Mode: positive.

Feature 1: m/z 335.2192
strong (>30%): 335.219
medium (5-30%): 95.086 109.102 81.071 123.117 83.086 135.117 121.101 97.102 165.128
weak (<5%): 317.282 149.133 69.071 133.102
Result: Ion C18H32NaO4+, likely [M+Na]+ of C18H32O4; structure open. Confidence 0.79. Eluted at 4.1 min.
Peaks:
69.071 = C5H9+
81.071 = C6H9+
83.086 = C6H11+
95.086 = C7H11+
97.102 = C7H13+
109.102 = C8H13+
121.101 = C9H13+
123.117 = C9H15+
133.102 = C10H13+
135.117 = C10H15+
149.133 = C11H17+ loss of C7H15NaO4
165.128 = C11H17O+ loss of C7H15NaO3
335.219 = C18H32NaO4+ precursor

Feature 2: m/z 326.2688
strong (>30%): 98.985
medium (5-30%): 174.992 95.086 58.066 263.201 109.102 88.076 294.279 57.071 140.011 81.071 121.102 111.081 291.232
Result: Ion C19H36NO3+, likely [M+NH4]+ of C19H32O3; structure open. Eluted at 4.1 min.

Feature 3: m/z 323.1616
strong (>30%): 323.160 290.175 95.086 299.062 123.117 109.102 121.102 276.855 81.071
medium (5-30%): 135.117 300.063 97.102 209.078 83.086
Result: Fragments with one fitting formula: 135.117 C10H15+, 123.117 C9H15+, 121.102 C9H13+, 109.102 C8H13+, 97.102 C7H13+, 95.086 C7H11+, 83.086 C6H11+, 81.071 C6H9+. Eluted at 4.1 min.

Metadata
Source: Mus musculus
Mass spectrometer: Q Exactive Plus
Study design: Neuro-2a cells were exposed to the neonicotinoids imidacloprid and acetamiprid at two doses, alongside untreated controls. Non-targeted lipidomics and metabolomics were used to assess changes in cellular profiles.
Run details: treatment: acetamiprid; strain: Neuro-2a; material: cells
Data set: Integrated non-targeted lipidomics and metabolomics analyses for fluctuations of neonicotinoids imidacloprid and acetamiprid on Neuro-2a cells
Keywords: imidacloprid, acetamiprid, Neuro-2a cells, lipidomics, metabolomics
